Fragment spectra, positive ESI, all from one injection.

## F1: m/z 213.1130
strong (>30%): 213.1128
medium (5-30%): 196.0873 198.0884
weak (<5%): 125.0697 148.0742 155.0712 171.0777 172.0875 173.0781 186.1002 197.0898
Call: The ion is C12H13N4+. A better scan would help confirm this. Retention 178 s.

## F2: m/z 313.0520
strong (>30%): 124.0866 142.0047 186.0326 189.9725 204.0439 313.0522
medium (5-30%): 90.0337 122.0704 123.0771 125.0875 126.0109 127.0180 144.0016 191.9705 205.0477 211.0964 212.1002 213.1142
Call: Tentatively Cc1cc(C)nc(NS(=O)(=O)c2ccc(N)c(Cl)c2)n1 (C12H13ClN4O2S, [M+H]+). Likely class: Benzene and substituted derivatives. Confidence 0.65. Retention 251 s.
Peak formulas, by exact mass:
90.0337: C6H4N+
122.0704: C6H8N3+
124.0866: C6H10N3+
142.0047: C6H5ClNO+
186.0326: C6H8N3O2S+
189.9725: C6H5ClNO2S+
204.0439: C11H9ClN2+•
211.0964: C12H11N4+
213.1142: C12H13N4+ (loss of HClO2S)
313.0522: C12H14ClN4O2S+ (precursor)
Chance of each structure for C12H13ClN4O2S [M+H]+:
Cc1cc(C)nc(NS(=O)(=O)c2ccc(N)c(Cl)c2)n1, p=65%
Cc1cc(C)nc(NS(=O)(=O)c2ccc(N)cc2Cl)n1, p=5%
something else, p=30%

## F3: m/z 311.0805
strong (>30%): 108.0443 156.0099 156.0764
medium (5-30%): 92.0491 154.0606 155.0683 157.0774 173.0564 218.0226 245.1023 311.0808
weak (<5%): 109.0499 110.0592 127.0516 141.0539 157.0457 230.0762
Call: [M+H]+ of C12H14N4O4S, probably Sulfadimethoxine, COc1cc(NS(=O)(=O)c2ccc(N)cc2)nc(OC)n1. Likely class: Benzene and substituted derivatives. Confidence 0.79. Retention 260 s.
Peak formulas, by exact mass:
92.0491: C6H6N+
108.0443: C6H6NO+
141.0539: C7H9O3+
154.0606: C6H8N3O2+
156.0099: C4H4N4OS+•
156.0764: C6H10N3O2+
218.0226: C6H8N3O4S+ (loss of C6H7N)
245.1023: C12H13N4O2+ (loss of H2O2S)
311.0808: C12H15N4O4S+ (precursor)
Chance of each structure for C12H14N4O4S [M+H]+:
Sulfadimethoxine, COc1cc(NS(=O)(=O)c2ccc(N)cc2)nc(OC)n1, p=79%
sulphamoprine, COc1cc(OC)nc(NS(=O)(=O)c2ccc(N)cc2)n1, p=9%
Sulfadoxine, COc1ncnc(NS(=O)(=O)c2ccc(N)cc2)c1OC, p=5%
something else, p=7%

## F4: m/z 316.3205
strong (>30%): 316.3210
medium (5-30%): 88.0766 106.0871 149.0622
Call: The ion is C19H42NO2+. Retention 393 s.

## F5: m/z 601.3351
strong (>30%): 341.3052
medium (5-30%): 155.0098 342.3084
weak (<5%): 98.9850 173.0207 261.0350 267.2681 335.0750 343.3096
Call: Probably LPI 18:0, C27H53O12P, as [M+H]+. Confidence 0.78. Retention 441 s.
Peak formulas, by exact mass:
155.0098: C3H8O5P+
261.0350: C6H14O9P+
341.3052: C21H41O3+

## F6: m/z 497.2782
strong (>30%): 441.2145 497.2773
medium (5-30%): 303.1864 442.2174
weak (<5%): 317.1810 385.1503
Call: Tentatively bis(2,4-ditert-butylphenyl) hydrogen phosphate, CC(C)(C)c1ccc(OP(=O)(O)Oc2ccc(C(C)(C)C)cc2C(C)(C)C)c(C(C)(C)C)c1 (C28H43O4P, [M+Na]+). Likely class: Organic phosphoric acids and derivatives. This ion alone may not settle the call. Confidence 0.51. Retention 491 s.
Peak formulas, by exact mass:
441.2145: C24H35NaO4P+ (loss of C4H8)
497.2773: C28H43NaO4P+ (precursor)

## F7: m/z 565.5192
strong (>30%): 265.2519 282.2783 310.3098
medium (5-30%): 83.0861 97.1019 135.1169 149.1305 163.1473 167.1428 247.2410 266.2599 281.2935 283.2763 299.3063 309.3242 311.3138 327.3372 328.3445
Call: Tentative composition C36H69O4+. Some main peaks are unassigned, so the spectrum may be mixed. Retention 543 s.

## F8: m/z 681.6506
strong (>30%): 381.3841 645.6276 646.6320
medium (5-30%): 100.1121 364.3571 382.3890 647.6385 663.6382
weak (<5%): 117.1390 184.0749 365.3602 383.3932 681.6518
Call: Tentatively CCCCCCC(O)CCCCCCCCCCC(=O)NCCCCCCNC(=O)CCCCCCCCCCC(O)CCCCCC or a related isomer (C42H84N2O4, [M+H]+). Likely class: Fatty Acyls. Confidence 0.51. Retention 579 s.
Peak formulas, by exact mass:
100.1121: C6H14N+
364.3571: C24H46NO+
381.3841: C24H49N2O+
645.6276: C42H81N2O2+ (loss of 2 H2O)
663.6382: C42H83N2O3+ (loss of H2O)
681.6518: C42H85N2O4+ (precursor)
Chance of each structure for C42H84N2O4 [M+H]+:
CCCCCCC(O)CCCCCCCCCCC(=O)NCCCCCCNC(=O)CCCCCCCCCCC(O)CCCCCC, p=51%
CCCCCCCCC(O)CCCCCCCCC(=O)NCCCCCCNC(=O)CCCCCCCCC(O)CCCCCCCC, p=4%
something else, p=45%

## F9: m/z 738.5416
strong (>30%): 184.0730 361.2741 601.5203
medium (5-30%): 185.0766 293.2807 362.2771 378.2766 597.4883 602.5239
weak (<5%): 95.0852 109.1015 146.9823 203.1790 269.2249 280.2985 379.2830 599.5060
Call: Tentative composition C42H77NO7P+. Confidence 0.57. Retention 616 s.
Peak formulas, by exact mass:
184.0730: C5H15NO4P+
361.2741: C23H37O3+
597.4883: C39H65O4+
601.5203: C39H69O4+

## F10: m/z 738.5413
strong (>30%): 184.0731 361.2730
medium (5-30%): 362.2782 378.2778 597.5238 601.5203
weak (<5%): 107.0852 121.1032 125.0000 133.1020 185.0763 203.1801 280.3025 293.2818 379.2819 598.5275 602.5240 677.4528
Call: Tentative composition C42H77NO7P+. Confidence 0.57. Retention 617 s.
Peak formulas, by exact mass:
184.0731: C5H15NO4P+
293.2818: C20H37O+
361.2730: C23H37O3+
597.5238: C40H69O3+
601.5203: C39H69O4+

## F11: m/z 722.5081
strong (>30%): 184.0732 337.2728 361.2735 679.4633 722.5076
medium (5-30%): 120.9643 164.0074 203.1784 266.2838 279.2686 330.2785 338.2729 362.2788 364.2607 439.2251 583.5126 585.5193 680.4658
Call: Tentative composition C39H74NNaO7P+. Likely class: Glycerophospholipids. Confidence 0.69. Retention 624 s.
Peak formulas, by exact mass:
164.0074: C2H8NNaO4P+
203.1784: C15H23+
266.2838: C18H36N+
279.2686: C19H35O+
330.2785: C22H36NO+
337.2728: C21H37O3+
361.2735: C23H37O3+
585.5193: C37H70NaO3+
679.4633: C37H69NaO7P+ (loss of C2H5N)
722.5076: C39H74NNaO7P+ (precursor)

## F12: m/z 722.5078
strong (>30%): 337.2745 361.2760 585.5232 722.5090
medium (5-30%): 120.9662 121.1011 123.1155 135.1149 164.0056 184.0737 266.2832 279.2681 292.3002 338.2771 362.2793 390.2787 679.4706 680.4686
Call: Tentative composition C39H74NNaO7P+. Confidence 0.69. Retention 632 s.
Peak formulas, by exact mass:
121.1011: C9H13+
266.2832: C18H36N+
279.2681: C19H35O+
292.3002: C20H38N+
337.2745: C21H37O3+
361.2760: C26H35N+•
390.2787: C27H36NO+
722.5090: C39H74NNaO7P+ (precursor)

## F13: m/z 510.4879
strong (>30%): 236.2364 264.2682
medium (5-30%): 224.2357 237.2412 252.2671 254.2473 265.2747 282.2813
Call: Tentatively the lipid Cer 32:1;O2 (C32H63NO3, [M+H]+). Confidence 0.61. Retention 648 s.
Peak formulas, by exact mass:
224.2357: C15H30N+
236.2364: C16H30N+
252.2671: C17H34N+
254.2473: C16H32NO+
264.2682: C18H34N+

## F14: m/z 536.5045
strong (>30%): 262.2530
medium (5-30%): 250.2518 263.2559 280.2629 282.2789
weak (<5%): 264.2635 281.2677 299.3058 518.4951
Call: Tentatively the lipid Cer 34:2;O2 (C34H65NO3, [M+H]+). Confidence 0.54. Retention 650 s.
Peak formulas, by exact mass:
250.2518: C17H32N+
262.2530: C18H32N+
280.2629: C18H34NO+
282.2789: C18H36NO+

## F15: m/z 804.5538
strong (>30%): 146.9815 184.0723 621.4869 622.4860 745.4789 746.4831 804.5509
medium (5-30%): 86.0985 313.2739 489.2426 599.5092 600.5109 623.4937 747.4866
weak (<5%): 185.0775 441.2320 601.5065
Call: C44H80NNaO8P+; most likely C44H80NO8P as [M+Na]+. No structure assigned. Likely class: Glycerophospholipids. Confidence 0.83. Retention 669 s.
Peak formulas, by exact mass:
146.9815: C2H5NaO4P+
313.2739: C19H37O3+
745.4789: C41H71NaO8P+ (loss of C3H9N)
804.5509: C44H80NNaO8P+ (precursor)

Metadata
Source given for the study: food metagenome
Instrument: maXis
Material: bovine lard Marchigiana
Method: C18 reverse phase UHPLC, maXis Impact HD, ESI positive, LC-MS/MS
Extract: ethanol-water (19:1)
Dataset: GFOP - Food - Italy - Italy plate1
